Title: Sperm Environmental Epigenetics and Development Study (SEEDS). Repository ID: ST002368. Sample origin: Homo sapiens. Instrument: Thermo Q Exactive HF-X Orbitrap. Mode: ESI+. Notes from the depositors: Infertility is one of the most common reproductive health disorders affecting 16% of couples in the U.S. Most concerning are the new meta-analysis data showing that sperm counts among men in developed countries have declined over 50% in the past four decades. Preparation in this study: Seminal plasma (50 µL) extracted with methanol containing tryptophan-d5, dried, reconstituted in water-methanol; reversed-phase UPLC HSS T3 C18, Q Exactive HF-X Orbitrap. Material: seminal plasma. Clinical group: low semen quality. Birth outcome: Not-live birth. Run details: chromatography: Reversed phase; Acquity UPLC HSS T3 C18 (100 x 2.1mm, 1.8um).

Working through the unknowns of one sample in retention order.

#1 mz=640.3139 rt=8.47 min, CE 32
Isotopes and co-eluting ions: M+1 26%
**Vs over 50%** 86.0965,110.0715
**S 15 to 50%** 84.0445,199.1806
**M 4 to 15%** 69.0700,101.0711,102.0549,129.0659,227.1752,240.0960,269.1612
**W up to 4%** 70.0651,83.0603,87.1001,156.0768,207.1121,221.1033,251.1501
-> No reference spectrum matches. No confident formula. Fragments with one fitting formula: 129.0659 C5H9N2O2+, 110.0715 C5H8N3+, 102.0549 C4H8NO2+, 101.0711 C4H9N2O+, 86.0965 C5H12N+, 84.0445 C4H6NO+, 69.0700 C5H9+. Possible markers: 110.0715 (histidine immonium), 86.0965 (leucine or isoleucine immonium), 84.0445 (glutamate or glutamine fragment).

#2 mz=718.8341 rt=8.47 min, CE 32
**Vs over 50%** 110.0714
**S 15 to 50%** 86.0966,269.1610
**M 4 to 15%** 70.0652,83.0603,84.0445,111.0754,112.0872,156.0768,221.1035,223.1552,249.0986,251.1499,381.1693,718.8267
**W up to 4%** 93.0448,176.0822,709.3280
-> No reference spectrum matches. No confident formula. Fragments with one fitting formula: 156.0768 C6H10N3O2+, 112.0872 C5H10N3+, 110.0714 C5H8N3+, 86.0966 C5H12N+, 84.0445 C4H6NO+, 70.0652 C4H8N+. Possible markers: 110.0714 (histidine immonium), 86.0966 (leucine or isoleucine immonium). The spectrum may be mixed.

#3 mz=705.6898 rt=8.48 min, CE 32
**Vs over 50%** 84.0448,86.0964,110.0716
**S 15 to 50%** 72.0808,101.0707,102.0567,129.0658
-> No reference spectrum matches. No confident formula. Fragments with one fitting formula: 129.0658 C5H9N2O2+, 110.0716 C5H8N3+, 101.0707 C4H9N2O+, 86.0964 C5H12N+, 84.0448 C4H6NO+, 72.0808 C4H10N+. Possible markers: 110.0716 (histidine immonium), 86.0964 (leucine or isoleucine immonium), 84.0448 (glutamate or glutamine fragment). The spectrum may be mixed.

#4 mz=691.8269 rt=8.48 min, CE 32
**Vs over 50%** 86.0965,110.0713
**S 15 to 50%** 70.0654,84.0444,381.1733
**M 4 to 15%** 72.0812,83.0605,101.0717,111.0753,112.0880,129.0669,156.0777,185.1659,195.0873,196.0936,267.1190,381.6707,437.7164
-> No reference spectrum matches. No confident formula. Fragments with one fitting formula: 110.0713 C5H8N3+, 86.0965 C5H12N+, 84.0444 C4H6NO+, 83.0605 C4H7N2+, 72.0812 C4H10N+, 70.0654 C4H8N+. Possible markers: 110.0713 (histidine immonium), 86.0965 (leucine or isoleucine immonium), 84.0444 (glutamate or glutamine fragment). The spectrum may be mixed.

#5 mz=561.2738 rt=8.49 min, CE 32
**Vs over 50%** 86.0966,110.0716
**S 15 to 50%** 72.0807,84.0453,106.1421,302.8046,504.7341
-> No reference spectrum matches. No confident formula. Fragments with one fitting formula: 110.0716 C5H8N3+, 86.0966 C5H12N+, 72.0807 C4H10N+. Possible markers: 110.0716 (histidine immonium), 86.0966 (leucine or isoleucine immonium). The spectrum may be mixed.

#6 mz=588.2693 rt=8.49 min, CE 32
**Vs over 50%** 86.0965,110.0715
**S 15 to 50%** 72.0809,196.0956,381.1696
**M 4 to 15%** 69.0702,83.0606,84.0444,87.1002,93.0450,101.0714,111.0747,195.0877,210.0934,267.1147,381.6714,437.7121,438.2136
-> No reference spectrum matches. No confident formula. Fragments with one fitting formula: 110.0715 C5H8N3+, 101.0714 C4H9N2O+, 93.0450 C5H5N2+, 86.0965 C5H12N+, 84.0444 C4H6NO+, 83.0606 C4H7N2+, 72.0809 C4H10N+, 69.0702 C5H9+. Possible markers: 110.0715 (histidine immonium), 86.0965 (leucine or isoleucine immonium). The spectrum may be mixed.

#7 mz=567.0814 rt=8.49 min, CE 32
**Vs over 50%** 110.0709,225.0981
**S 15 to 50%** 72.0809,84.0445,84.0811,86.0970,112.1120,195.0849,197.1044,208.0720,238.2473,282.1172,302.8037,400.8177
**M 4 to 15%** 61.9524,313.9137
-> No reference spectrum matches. No confident formula. Fragments with one fitting formula: 112.1120 C7H14N+, 110.0709 C5H8N3+, 86.0970 C5H12N+, 84.0811 C5H10N+, 84.0445 C4H6NO+, 72.0809 C4H10N+. Possible markers: 110.0709 (histidine immonium), 86.0970 (leucine or isoleucine immonium), 84.0811 (lysine or pipecolate immonium). The spectrum may be mixed.

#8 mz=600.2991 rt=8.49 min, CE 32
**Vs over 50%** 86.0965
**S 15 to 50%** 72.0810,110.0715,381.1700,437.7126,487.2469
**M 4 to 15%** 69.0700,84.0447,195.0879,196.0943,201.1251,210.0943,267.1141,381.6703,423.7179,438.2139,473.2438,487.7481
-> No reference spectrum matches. No confident formula. Fragments with one fitting formula: 110.0715 C5H8N3+, 86.0965 C5H12N+, 84.0447 C4H6NO+, 72.0810 C4H10N+, 69.0700 C5H9+. Possible markers: 110.0715 (histidine immonium), 86.0965 (leucine or isoleucine immonium). The spectrum may be mixed.

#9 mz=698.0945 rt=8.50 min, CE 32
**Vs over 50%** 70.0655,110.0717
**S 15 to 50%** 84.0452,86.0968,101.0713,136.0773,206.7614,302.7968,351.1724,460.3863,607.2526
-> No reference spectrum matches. No confident formula. Fragments with one fitting formula: 110.0717 C5H8N3+, 101.0713 C4H9N2O+, 86.0968 C5H12N+, 70.0655 C4H8N+. Possible markers: 110.0717 (histidine immonium), 86.0968 (leucine or isoleucine immonium), 70.0655 (proline immonium). The spectrum may be mixed.

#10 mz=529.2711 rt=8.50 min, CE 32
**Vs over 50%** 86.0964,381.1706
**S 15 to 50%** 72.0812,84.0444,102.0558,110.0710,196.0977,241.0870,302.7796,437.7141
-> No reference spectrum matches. No confident formula. Fragments with one fitting formula: 110.0710 C5H8N3+, 86.0964 C5H12N+, 84.0444 C4H6NO+, 72.0812 C4H10N+. Possible markers: 110.0710 (histidine immonium), 86.0964 (leucine or isoleucine immonium), 84.0444 (glutamate or glutamine fragment). The spectrum may be mixed.

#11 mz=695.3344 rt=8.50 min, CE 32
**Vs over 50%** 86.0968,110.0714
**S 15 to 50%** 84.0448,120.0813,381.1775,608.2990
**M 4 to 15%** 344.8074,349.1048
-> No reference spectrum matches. No confident formula. Fragments with one fitting formula: 120.0813 C8H10N+, 110.0714 C5H8N3+, 86.0968 C5H12N+, 84.0448 C4H6NO+. Possible markers: 120.0813 (phenylalanine immonium), 110.0714 (histidine immonium), 86.0968 (leucine or isoleucine immonium). The spectrum may be mixed.

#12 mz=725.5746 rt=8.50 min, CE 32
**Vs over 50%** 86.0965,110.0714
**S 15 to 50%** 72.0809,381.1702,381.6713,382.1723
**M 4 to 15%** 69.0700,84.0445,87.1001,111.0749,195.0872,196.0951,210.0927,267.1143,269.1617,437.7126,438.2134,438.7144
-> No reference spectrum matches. No confident formula. Fragments with one fitting formula: 110.0714 C5H8N3+, 86.0965 C5H12N+, 84.0445 C4H6NO+, 72.0809 C4H10N+, 69.0700 C5H9+. Possible markers: 110.0714 (histidine immonium), 86.0965 (leucine or isoleucine immonium). The spectrum may be mixed.

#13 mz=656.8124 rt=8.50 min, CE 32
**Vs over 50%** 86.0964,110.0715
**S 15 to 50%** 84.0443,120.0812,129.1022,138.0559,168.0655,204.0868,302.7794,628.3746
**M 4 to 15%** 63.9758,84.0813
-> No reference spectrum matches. No confident formula. Fragments with one fitting formula: 168.0655 C8H10NO3+, 129.1022 C6H13N2O+, 120.0812 C8H10N+, 110.0715 C5H8N3+, 86.0964 C5H12N+, 84.0813 C5H10N+, 84.0443 C4H6NO+. Possible markers: 120.0812 (phenylalanine immonium), 110.0715 (histidine immonium), 86.0964 (leucine or isoleucine immonium). The spectrum may be mixed.

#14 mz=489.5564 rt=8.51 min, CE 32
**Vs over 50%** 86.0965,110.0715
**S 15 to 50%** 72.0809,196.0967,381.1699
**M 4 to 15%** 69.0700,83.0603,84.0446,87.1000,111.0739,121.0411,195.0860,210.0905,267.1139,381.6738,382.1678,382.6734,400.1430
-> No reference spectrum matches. No confident formula. Fragments with one fitting formula: 110.0715 C5H8N3+, 86.0965 C5H12N+, 84.0446 C4H6NO+, 83.0603 C4H7N2+, 72.0809 C4H10N+, 69.0700 C5H9+. Possible markers: 110.0715 (histidine immonium), 86.0965 (leucine or isoleucine immonium). The spectrum may be mixed.

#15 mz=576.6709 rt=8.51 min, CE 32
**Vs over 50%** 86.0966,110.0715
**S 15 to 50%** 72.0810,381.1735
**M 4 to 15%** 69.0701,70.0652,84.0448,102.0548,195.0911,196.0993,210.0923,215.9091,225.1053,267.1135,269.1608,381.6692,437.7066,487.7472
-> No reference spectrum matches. No confident formula. Fragments with one fitting formula: 110.0715 C5H8N3+, 102.0548 C4H8NO2+, 86.0966 C5H12N+, 84.0448 C4H6NO+, 72.0810 C4H10N+, 70.0652 C4H8N+, 69.0701 C5H9+. Possible markers: 110.0715 (histidine immonium), 86.0966 (leucine or isoleucine immonium). The spectrum may be mixed.

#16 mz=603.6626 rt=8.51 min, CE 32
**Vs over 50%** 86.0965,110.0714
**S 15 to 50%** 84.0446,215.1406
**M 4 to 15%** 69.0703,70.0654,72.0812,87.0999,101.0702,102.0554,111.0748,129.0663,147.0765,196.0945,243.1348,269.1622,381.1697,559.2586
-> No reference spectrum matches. No confident formula. Fragments with one fitting formula: 147.0765 C5H11N2O3+, 129.0663 C5H9N2O2+, 110.0714 C5H8N3+, 102.0554 C4H8NO2+, 86.0965 C5H12N+, 84.0446 C4H6NO+, 72.0812 C4H10N+, 70.0654 C4H8N+, 69.0703 C5H9+. Possible markers: 110.0714 (histidine immonium), 86.0965 (leucine or isoleucine immonium), 84.0446 (glutamate or glutamine fragment). The spectrum may be mixed.

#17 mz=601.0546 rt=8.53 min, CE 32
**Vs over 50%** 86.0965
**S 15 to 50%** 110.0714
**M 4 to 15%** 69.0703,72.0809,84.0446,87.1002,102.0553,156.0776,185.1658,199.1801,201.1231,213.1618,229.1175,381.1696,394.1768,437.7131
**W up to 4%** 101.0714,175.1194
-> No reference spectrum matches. No confident formula. Fragments with one fitting formula: 110.0714 C5H8N3+, 102.0553 C4H8NO2+, 86.0965 C5H12N+, 84.0446 C4H6NO+, 72.0809 C4H10N+, 69.0703 C5H9+. Possible markers: 110.0714 (histidine immonium), 86.0965 (leucine or isoleucine immonium). The spectrum may be mixed.

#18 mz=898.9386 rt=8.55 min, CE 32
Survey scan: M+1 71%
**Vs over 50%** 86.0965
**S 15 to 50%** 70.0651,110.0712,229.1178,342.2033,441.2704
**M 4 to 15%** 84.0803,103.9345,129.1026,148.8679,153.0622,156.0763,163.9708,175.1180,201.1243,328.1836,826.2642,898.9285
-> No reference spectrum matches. No confident formula. Fragments with one fitting formula: 129.1026 C6H13N2O+, 110.0712 C5H8N3+, 86.0965 C5H12N+, 84.0803 C5H10N+, 70.0651 C4H8N+. Possible markers: 110.0712 (histidine immonium), 86.0965 (leucine or isoleucine immonium), 70.0651 (proline immonium).

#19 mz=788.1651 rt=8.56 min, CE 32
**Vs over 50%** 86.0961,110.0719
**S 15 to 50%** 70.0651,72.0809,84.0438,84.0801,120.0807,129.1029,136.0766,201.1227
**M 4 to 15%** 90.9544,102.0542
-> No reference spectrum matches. No confident formula. Fragments with one fitting formula: 129.1029 C6H13N2O+, 120.0807 C8H10N+, 110.0719 C5H8N3+, 86.0961 C5H12N+, 72.0809 C4H10N+, 70.0651 C4H8N+. Possible markers: 120.0807 (phenylalanine immonium), 110.0719 (histidine immonium), 86.0961 (leucine or isoleucine immonium). The spectrum may be mixed.

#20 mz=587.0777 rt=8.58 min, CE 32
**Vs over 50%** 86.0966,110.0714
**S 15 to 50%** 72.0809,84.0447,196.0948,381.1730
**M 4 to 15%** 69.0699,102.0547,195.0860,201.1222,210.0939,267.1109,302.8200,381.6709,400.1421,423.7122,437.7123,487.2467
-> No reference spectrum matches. No confident formula. Fragments with one fitting formula: 110.0714 C5H8N3+, 102.0547 C4H8NO2+, 86.0966 C5H12N+, 84.0447 C4H6NO+, 72.0809 C4H10N+, 69.0699 C5H9+. Possible markers: 110.0714 (histidine immonium), 86.0966 (leucine or isoleucine immonium), 84.0447 (glutamate or glutamine fragment). The spectrum may be mixed.

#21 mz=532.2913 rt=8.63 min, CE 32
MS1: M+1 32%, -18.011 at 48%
**Vs over 50%** 292.1540 [C16H22NO4+]
**S 15 to 50%** 127.0995,246.1491 [C15H20NO2+]
**M 4 to 15%** 110.0722,111.0814 [C7H11O+],136.0758 [C8H10NO+],156.0766,165.0557 [C9H9O3+],182.0819 [C9H12NO3+],310.1659 [C16H24NO5+],532.2838
**W up to 4%** 83.0859,123.0440
-> Ion formula probably C29H42NO8+. A better scan would help confirm this.

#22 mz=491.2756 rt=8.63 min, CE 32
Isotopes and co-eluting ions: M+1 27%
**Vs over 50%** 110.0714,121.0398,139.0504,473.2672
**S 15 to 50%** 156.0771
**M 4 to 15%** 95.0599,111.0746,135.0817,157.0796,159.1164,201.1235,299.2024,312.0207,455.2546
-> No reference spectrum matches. No confident formula. Losses from the precursor: 2 H2O to 455.2546. Fragments with one fitting formula: 156.0771 C6H10N3O2+, 139.0504 C6H7N2O2+, 110.0714 C5H8N3+. Possible markers: 110.0714 (histidine immonium).

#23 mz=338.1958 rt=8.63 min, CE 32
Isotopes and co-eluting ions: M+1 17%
**Vs over 50%** 320.1851 [C18H26NO4+],338.1970 [C18H28NO5+ precursor]
**M 4 to 15%** 132.0807 [C9H10N+],160.0768 [C10H10NO+],164.0710 [C9H10NO2+],206.0817 [C11H12NO3+],219.8686,246.1837,302.1761 [C18H24NO3+],302.7657,320.2645
**W up to 4%** 90.0419,178.0398,274.1803 [C17H24NO2+]
-> C18H28NO5+; most likely C18H27NO5 as [M+H]+. No structure assigned.

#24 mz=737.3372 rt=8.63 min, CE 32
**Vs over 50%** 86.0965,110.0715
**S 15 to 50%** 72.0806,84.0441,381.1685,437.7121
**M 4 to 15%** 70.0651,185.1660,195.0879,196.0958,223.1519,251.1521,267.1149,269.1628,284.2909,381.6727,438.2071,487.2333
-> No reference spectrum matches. No confident formula. Fragments with one fitting formula: 110.0715 C5H8N3+, 86.0965 C5H12N+, 84.0441 C4H6NO+, 72.0806 C4H10N+, 70.0651 C4H8N+. Possible markers: 110.0715 (histidine immonium), 86.0965 (leucine or isoleucine immonium), 84.0441 (glutamate or glutamine fragment). The spectrum may be mixed.

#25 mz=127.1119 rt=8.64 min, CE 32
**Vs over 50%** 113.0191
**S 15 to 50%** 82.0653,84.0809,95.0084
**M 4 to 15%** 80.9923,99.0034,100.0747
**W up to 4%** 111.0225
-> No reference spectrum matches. No confident formula. Fragments with one fitting formula: 84.0809 C5H10N+, 82.0653 C5H8N+. Possible markers: 84.0809 (lysine or pipecolate immonium). The spectrum may be mixed.
